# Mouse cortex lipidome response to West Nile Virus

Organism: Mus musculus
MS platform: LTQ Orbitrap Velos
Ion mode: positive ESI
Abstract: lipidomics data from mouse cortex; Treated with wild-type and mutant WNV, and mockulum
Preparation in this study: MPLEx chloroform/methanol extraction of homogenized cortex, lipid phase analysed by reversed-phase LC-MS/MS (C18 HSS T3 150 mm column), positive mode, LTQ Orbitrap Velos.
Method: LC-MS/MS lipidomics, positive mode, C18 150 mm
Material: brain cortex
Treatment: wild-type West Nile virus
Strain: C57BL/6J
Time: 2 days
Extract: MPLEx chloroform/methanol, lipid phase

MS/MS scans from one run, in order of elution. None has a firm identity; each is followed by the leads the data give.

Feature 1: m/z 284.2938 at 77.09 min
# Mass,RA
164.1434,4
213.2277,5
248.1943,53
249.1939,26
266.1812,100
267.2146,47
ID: Ion formula probably C18H38NO+.

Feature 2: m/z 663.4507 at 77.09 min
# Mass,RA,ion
439.2021,13,C26H32O4P+
495.2641,100,C30H40O4P+
551.3271,66,C34H48O4P+
607.3894,17,C38H56O4P+ (loss of C4H8)
ID: Likely Tris(2,4-di-tert-butylphenyl)phosphate, CC(C)(C)c1ccc(OP(=O)(Oc2ccc(C(C)(C)C)cc2C(C)(C)C)Oc2ccc(C(C)(C)C)cc2C(C)(C)C)c(C(C)(C)C)c1 (C42H63O4P, [M+H]+). Likely class: Organic phosphoric acids and derivatives.
Structure candidates for C42H63O4P [M+H]+, most likely first: Tris(2,4-di-tert-butylphenyl)phosphate, CC(C)(C)c1ccc(OP(=O)(Oc2ccc(C(C)(C)C)cc2C(C)(C)C)Oc2ccc(C(C)(C)C)cc2C(C)(C)C)c(C(C)(C)C)c1 0.80 | tris(3,5-ditert-butylphenyl) phosphate, CC(C)(C)c1cc(OP(=O)(Oc2cc(C(C)(C)C)cc(C(C)(C)C)c2)Oc2cc(C(C)(C)C)cc(C(C)(C)C)c2)cc(C(C)(C)C)c1 0.04 | something else 0.16

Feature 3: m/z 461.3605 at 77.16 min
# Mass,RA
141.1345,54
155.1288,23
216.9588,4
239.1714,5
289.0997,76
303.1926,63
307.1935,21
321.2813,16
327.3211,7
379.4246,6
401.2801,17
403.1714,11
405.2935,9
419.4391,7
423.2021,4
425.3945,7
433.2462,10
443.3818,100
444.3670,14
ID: Ion formula probably C29H49O4+. This scan alone may not settle the call. Some main peaks are unassigned, so the spectrum may be mixed.

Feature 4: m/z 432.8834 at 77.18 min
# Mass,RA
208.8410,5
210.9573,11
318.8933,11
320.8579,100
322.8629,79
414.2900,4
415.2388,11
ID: Reads as inorganic or metal-containing ion. This scan alone may not settle the call.

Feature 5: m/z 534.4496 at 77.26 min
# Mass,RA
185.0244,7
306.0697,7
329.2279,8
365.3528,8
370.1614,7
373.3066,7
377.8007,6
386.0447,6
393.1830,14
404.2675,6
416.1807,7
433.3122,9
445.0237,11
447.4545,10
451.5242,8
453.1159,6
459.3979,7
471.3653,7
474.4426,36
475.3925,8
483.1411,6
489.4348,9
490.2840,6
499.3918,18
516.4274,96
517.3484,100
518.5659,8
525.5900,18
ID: Ion formula probably C33H60NO4+. This scan alone may not settle the call. Some main peaks are unassigned, so the spectrum may be mixed.

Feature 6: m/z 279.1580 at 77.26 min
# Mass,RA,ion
95.0856,31,C7H11+
109.1009,28,C8H13+
123.0799,24,C8H11O+
123.1162,25,C9H15+
137.0949,17,C9H13O+
137.1324,13,C10H17+
139.0741,14,C8H11O2+
149.0228,100,C8H5O3+
149.1318,16,C11H17+
165.1277,11,C11H17O+
173.1317,10,C13H17+
177.1277,12,C12H17O+
219.1384,11,C14H19O2+ (loss of C2H4O2)
243.2085,16,
261.1800,15,
261.2202,34,
262.2219,21,
ID: C16H23O4+; most likely C16H22O4 as [M+H]+. No structure assigned.
Structure candidates for C16H22O4 [M+H]+, most likely first: Dibutyl phthalate, CCCCOC(=O)c1ccccc1C(=O)OCCCC 0.30 | Diisobutyl phthalate, CC(C)COC(=O)c1ccccc1C(=O)OCC(C)C 0.10 | MEHP, CCCCC(CC)COC(=O)c1ccccc1C(=O)O 0.04 | something else 0.56

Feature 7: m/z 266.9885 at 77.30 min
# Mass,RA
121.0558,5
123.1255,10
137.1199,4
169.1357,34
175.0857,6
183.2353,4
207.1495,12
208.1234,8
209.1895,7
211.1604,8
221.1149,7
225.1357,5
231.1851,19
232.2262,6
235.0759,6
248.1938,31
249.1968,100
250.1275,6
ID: Reads as inorganic or metal-containing ion. This scan alone may not settle the call.

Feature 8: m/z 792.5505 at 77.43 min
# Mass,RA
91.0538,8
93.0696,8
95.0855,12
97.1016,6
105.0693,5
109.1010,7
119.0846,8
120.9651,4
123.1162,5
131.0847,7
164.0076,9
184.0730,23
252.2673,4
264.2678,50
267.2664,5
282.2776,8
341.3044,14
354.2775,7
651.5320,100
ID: Ion formula C45H79NO8P+; adduct and structure open.

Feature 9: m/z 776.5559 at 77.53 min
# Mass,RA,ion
385.2761,33,C28H35N+•
392.2610,100,
635.6360,7,
678.6862,9,
733.4342,15,
758.5356,16,
759.4907,5,
ID: Ion formula C45H79NO7P+; adduct and structure open. Likely class: Glycerophospholipids. This scan alone may not settle the call.

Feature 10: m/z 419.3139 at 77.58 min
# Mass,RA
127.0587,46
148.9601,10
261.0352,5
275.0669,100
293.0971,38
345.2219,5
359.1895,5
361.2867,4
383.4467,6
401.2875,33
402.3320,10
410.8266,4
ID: Ion formula probably C26H43O4+. This scan alone may not settle the call. Some main peaks are unassigned, so the spectrum may be mixed.

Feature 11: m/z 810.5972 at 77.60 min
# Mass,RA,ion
183.9476,39,
627.5947,11,C42H77NO2+•
630.6048,21,C38H80NO5+
648.7499,11,
751.5516,100,C43H78NO7P+•
793.0419,5,
ID: Probably PC 38:4, C46H84NO8P, as [M+H]+.

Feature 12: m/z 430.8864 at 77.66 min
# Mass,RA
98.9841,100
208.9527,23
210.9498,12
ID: Reads as inorganic or metal-containing ion.

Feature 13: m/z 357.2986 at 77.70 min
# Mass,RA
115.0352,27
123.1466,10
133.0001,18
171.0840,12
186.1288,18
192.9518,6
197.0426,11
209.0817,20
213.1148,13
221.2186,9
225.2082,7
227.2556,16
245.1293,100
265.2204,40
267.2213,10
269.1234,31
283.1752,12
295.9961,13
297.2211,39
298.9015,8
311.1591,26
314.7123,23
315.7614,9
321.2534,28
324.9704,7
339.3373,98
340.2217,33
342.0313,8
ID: Ion formula probably C21H41O4+. This scan alone may not settle the call. Some main peaks are unassigned, so the spectrum may be mixed.

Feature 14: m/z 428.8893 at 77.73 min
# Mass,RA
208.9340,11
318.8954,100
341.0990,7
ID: Ion formula C9H16Cl6O4P+; adduct and structure open. This scan alone may not settle the call. Some main peaks are unassigned, so the spectrum may be mixed.

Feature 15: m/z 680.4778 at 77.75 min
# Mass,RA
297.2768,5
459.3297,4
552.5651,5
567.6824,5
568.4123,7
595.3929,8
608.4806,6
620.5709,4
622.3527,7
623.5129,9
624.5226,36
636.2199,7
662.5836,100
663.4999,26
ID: Ion formula probably C42H67NO4P+. This ion alone may not settle the call. Some main peaks are unassigned, so the spectrum may be mixed.

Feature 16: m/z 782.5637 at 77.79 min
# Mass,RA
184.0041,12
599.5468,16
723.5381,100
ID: Ion formula C42H82NNaO8P+; adduct and structure open. This scan alone may not settle the call.

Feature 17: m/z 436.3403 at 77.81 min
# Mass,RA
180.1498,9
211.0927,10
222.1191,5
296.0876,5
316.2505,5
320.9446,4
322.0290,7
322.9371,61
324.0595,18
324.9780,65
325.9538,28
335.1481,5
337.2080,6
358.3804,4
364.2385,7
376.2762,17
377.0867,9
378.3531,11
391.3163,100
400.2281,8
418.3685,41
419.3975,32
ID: Ion formula probably C26H46NO4+. This scan alone may not settle the call. Some main peaks are unassigned, so the spectrum may be mixed.

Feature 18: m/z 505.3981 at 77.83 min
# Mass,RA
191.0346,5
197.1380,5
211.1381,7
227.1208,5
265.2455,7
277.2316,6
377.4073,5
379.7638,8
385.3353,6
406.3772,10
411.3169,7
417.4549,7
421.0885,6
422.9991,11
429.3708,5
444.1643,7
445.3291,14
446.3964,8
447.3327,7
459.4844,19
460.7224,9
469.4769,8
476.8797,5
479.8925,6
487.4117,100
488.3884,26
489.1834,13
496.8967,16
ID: Ion formula probably C30H53N2O4+. This scan alone may not settle the call. Some main peaks are unassigned, so the spectrum may be mixed.

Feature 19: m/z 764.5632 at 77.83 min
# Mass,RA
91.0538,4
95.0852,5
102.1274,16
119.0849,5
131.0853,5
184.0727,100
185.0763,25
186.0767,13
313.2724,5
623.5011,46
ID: Small ions: 131.0853 C10H11+, 102.1274 C6H16N+, 95.0852 C7H11+.
